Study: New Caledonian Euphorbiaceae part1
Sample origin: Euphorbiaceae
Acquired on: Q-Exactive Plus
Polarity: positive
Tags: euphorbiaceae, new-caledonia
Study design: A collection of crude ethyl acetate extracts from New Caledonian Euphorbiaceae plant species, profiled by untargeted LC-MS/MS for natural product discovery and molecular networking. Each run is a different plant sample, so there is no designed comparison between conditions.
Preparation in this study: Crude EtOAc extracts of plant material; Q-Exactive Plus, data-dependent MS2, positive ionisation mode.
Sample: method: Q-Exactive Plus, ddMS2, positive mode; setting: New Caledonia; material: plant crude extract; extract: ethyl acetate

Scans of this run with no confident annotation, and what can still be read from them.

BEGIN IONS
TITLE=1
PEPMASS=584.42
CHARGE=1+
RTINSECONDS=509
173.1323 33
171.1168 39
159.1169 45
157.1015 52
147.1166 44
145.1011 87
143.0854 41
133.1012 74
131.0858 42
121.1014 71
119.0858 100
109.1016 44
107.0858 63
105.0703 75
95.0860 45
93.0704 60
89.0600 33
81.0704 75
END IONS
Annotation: Small ions: 173.1323 C13H17+, 171.1168 C13H15+, 159.1169 C12H15+, 157.1015 C12H13+, 145.1011 C11H13+, 143.0854 C11H11+, 131.0858 C10H11+, 119.0858 C9H11+, 109.1016 C8H13+, 107.0858 C8H11+, 105.0703 C8H9+, 95.0860 C7H11+, 93.0704 C7H9+, 89.0600 C4H9O2+, 81.0704 C6H9+.

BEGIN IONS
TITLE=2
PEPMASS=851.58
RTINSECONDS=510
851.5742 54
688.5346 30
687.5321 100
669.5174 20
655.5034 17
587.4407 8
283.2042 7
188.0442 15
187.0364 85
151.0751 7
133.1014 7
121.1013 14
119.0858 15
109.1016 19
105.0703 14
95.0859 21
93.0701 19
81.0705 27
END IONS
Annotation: Small ions: 119.0858 C9H11+, 109.1016 C8H13+, 105.0703 C8H9+, 95.0859 C7H11+, 93.0701 C7H9+, 81.0705 C6H9+.

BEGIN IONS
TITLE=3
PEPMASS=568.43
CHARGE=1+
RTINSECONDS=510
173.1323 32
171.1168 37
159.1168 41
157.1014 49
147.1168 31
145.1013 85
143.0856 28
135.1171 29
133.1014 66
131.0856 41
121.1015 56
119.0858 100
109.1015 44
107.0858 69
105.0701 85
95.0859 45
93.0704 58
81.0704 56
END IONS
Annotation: Small ions: 173.1323 C13H17+, 171.1168 C13H15+, 159.1168 C12H15+, 157.1014 C12H13+, 145.1013 C11H13+, 143.0856 C11H11+, 131.0856 C10H11+, 119.0858 C9H11+, 109.1015 C8H13+, 107.0858 C8H11+, 105.0701 C8H9+, 95.0859 C7H11+, 93.0704 C7H9+, 81.0704 C6H9+.

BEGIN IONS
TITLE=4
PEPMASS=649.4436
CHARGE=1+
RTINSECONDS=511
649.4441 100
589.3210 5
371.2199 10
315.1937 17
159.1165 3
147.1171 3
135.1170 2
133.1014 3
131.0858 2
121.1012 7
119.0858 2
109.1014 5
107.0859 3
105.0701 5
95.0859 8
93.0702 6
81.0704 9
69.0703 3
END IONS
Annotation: Small ions: 159.1165 C12H15+, 131.0858 C10H11+, 119.0858 C9H11+, 109.1014 C8H13+, 107.0859 C8H11+, 105.0701 C8H9+, 95.0859 C7H11+, 93.0702 C7H9+, 81.0704 C6H9+, 69.0703 C5H9+.

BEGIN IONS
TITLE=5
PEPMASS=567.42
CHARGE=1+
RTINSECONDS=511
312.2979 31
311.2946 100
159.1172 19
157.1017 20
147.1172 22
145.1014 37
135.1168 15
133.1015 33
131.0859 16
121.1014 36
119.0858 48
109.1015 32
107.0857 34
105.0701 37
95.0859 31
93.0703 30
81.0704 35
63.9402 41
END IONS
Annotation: Small ions: 159.1172 C12H15+, 157.1017 C12H13+, 145.1014 C11H13+, 131.0859 C10H11+, 119.0858 C9H11+, 109.1015 C8H13+, 107.0857 C8H11+, 105.0701 C8H9+, 95.0859 C7H11+, 93.0703 C7H9+, 81.0704 C6H9+.

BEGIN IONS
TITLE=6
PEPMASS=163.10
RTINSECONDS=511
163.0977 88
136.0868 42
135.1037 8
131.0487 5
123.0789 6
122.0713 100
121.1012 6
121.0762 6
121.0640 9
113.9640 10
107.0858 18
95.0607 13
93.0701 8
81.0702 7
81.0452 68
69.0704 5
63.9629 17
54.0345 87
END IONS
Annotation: Small ions: 107.0858 C8H11+, 95.0607 C5H7N2+, 93.0701 C7H9+, 81.0452 C4H5N2+.

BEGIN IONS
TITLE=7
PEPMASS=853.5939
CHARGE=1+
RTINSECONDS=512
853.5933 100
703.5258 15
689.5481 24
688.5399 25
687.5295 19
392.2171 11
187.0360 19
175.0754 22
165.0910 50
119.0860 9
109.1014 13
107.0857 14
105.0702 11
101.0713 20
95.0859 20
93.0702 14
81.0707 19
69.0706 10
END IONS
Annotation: Small ions: 119.0860 C9H11+, 109.1014 C8H13+, 107.0857 C8H11+, 105.0702 C8H9+, 101.0713 C4H9N2O+, 95.0859 C7H11+, 93.0702 C7H9+.

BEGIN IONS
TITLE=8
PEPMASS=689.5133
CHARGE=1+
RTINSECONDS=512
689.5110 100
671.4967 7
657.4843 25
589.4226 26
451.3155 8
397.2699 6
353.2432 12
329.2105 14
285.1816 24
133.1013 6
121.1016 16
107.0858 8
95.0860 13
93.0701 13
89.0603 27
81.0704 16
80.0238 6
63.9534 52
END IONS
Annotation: Small ions: 107.0858 C8H11+, 95.0860 C7H11+, 93.0701 C7H9+, 89.0603 C4H9O2+, 81.0704 C6H9+.

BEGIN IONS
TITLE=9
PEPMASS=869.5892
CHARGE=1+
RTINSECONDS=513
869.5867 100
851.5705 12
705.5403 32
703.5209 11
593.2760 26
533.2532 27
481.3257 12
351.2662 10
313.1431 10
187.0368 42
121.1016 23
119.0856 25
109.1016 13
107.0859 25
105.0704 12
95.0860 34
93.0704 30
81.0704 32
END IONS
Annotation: Small ions: 119.0856 C9H11+, 109.1016 C8H13+, 107.0859 C8H11+, 105.0704 C8H9+, 95.0860 C7H11+, 93.0704 C7H9+, 81.0704 C6H9+.

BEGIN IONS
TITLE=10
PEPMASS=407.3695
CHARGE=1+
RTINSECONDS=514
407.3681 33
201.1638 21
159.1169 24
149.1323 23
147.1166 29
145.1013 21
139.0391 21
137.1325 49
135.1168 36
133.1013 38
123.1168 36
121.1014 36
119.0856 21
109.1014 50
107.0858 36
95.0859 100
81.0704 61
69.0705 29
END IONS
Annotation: Small ions: 159.1169 C12H15+, 149.1323 C11H17+, 145.1013 C11H13+, 139.0391 C7H7O3+, 137.1325 C10H17+, 123.1168 C9H15+, 119.0856 C9H11+, 109.1014 C8H13+, 107.0858 C8H11+, 95.0859 C7H11+, 81.0704 C6H9+.

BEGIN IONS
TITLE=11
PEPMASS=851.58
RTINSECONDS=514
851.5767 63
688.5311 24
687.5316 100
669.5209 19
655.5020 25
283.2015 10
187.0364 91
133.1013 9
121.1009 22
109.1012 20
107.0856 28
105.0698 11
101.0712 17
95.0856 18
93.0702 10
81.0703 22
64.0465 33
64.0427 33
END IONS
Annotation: Small ions: 109.1012 C8H13+, 107.0856 C8H11+, 105.0698 C8H9+, 101.0712 C4H9N2O+, 95.0856 C7H11+, 93.0702 C7H9+, 81.0703 C6H9+.

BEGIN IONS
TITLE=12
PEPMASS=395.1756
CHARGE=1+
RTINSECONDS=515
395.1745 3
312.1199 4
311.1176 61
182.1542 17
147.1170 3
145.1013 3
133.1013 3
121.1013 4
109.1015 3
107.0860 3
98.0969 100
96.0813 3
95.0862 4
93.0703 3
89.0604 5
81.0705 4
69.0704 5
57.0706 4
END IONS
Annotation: Small ions: 98.0969 C6H12N+.

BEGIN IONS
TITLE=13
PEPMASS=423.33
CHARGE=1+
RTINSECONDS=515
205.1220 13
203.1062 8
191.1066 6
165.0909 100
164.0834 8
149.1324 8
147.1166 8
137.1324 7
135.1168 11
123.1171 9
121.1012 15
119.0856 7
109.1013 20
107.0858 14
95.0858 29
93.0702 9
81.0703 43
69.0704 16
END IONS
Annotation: Small ions: 149.1324 C11H17+, 137.1324 C10H17+, 123.1171 C9H15+, 119.0856 C9H11+, 109.1013 C8H13+, 107.0858 C8H11+, 95.0858 C7H11+, 93.0702 C7H9+, 81.0703 C6H9+, 69.0704 C5H9+.

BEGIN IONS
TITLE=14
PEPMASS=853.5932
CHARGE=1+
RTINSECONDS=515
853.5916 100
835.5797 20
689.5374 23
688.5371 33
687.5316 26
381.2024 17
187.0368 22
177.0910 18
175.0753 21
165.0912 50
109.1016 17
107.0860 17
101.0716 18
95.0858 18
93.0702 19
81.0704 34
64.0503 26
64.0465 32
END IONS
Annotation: Small ions: 109.1016 C8H13+, 107.0860 C8H11+, 95.0858 C7H11+, 93.0702 C7H9+, 81.0704 C6H9+.

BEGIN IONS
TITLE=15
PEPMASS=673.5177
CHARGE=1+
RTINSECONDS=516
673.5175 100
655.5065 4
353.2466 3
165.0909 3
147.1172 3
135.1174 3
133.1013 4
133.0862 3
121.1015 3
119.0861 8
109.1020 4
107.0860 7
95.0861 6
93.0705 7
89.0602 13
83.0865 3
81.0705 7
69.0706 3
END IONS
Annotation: Small ions: 119.0861 C9H11+, 107.0860 C8H11+, 95.0861 C7H11+, 93.0705 C7H9+, 89.0602 C4H9O2+, 81.0705 C6H9+.

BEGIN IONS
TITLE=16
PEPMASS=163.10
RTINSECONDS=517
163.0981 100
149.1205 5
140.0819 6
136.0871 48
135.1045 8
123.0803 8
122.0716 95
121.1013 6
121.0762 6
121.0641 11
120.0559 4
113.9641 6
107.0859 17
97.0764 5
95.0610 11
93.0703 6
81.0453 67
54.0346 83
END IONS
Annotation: Small ions: 123.0803 C8H11O+, 122.0716 C6H8N3+, 121.0762 C7H9N2+, 107.0859 C8H11+, 95.0610 C5H7N2+, 93.0703 C7H9+, 81.0453 C4H5N2+.

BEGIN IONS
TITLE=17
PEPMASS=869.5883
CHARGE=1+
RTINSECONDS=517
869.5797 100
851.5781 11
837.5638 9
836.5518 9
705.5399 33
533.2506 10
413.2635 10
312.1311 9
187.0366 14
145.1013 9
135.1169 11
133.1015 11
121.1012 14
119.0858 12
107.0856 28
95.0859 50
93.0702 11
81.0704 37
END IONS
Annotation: Small ions: 145.1013 C11H13+, 119.0858 C9H11+, 107.0856 C8H11+, 95.0859 C7H11+, 93.0702 C7H9+, 81.0704 C6H9+.

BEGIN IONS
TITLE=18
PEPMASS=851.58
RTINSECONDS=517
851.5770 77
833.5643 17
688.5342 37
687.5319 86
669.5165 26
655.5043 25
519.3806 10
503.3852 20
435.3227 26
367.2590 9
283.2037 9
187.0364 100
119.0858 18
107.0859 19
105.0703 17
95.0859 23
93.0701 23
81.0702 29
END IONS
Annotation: Small ions: 119.0858 C9H11+, 107.0859 C8H11+, 105.0703 C8H9+, 95.0859 C7H11+, 93.0701 C7H9+, 81.0702 C6H9+.

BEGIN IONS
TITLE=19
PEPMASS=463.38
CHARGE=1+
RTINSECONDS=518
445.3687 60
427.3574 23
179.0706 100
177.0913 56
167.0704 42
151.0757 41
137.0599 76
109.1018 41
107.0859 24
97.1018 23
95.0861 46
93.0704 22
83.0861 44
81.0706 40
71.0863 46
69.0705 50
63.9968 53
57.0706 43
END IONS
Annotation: Small ions: 151.0757 C9H11O2+, 137.0599 C8H9O2+, 109.1018 C8H13+, 107.0859 C8H11+, 97.1018 C7H13+, 95.0861 C7H11+, 93.0704 C7H9+, 83.0861 C6H11+.

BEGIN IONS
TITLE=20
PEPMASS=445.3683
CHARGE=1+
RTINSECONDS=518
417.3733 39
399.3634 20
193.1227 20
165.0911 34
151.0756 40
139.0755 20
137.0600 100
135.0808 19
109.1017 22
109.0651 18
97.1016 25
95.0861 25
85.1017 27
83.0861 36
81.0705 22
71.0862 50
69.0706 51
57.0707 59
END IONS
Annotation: Small ions: 151.0756 C9H11O2+, 139.0755 C8H11O2+, 137.0600 C8H9O2+, 135.0808 C9H11O+, 109.1017 C8H13+, 109.0651 C7H9O+, 97.1016 C7H13+, 95.0861 C7H11+, 85.1017 C6H13+, 83.0861 C6H11+, 81.0705 C6H9+.

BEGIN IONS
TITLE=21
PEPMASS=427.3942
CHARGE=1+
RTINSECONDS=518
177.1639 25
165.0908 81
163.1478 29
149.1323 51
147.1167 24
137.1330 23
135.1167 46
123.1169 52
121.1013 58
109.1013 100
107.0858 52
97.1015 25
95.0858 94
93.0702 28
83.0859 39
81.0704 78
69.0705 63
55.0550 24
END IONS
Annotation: Small ions: 149.1323 C11H17+, 137.1330 C10H17+, 123.1169 C9H15+, 109.1013 C8H13+, 107.0858 C8H11+, 97.1015 C7H13+, 95.0858 C7H11+, 93.0702 C7H9+, 83.0859 C6H11+, 81.0704 C6H9+, 69.0705 C5H9+.

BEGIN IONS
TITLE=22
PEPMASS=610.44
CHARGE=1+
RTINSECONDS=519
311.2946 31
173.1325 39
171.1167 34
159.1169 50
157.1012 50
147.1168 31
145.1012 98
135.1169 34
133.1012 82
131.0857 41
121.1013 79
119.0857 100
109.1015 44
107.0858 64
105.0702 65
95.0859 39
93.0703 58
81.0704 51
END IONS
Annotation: Small ions: 173.1325 C13H17+, 171.1167 C13H15+, 159.1169 C12H15+, 157.1012 C12H13+, 145.1012 C11H13+, 131.0857 C10H11+, 119.0857 C9H11+, 109.1015 C8H13+, 107.0858 C8H11+, 105.0702 C8H9+, 95.0859 C7H11+, 93.0703 C7H9+, 81.0704 C6H9+.

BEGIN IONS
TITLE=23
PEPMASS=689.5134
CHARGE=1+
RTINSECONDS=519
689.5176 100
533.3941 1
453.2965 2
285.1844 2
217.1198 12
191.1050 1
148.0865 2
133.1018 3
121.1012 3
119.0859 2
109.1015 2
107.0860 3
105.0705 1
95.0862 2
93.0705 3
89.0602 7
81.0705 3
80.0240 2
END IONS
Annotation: Small ions: 119.0859 C9H11+, 109.1015 C8H13+, 107.0860 C8H11+, 105.0705 C8H9+, 95.0862 C7H11+, 93.0705 C7H9+, 89.0602 C4H9O2+, 81.0705 C6H9+, 80.0240 C3H2N3+.

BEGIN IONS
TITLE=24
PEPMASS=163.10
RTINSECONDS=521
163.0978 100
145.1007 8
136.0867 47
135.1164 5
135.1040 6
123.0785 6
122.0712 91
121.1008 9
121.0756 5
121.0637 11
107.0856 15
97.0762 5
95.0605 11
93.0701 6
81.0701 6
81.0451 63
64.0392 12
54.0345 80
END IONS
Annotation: Small ions: 107.0856 C8H11+, 93.0701 C7H9+, 81.0451 C4H5N2+.

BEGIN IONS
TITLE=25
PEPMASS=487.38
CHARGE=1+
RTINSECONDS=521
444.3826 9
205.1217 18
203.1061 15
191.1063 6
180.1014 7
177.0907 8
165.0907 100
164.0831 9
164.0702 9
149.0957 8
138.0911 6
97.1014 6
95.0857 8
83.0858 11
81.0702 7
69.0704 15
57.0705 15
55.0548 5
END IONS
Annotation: Small ions: 138.0911 C8H12NO+, 97.1014 C7H13+, 95.0857 C7H11+, 83.0858 C6H11+, 81.0702 C6H9+, 69.0704 C5H9+, 57.0705 C4H9+, 55.0548 C4H7+.
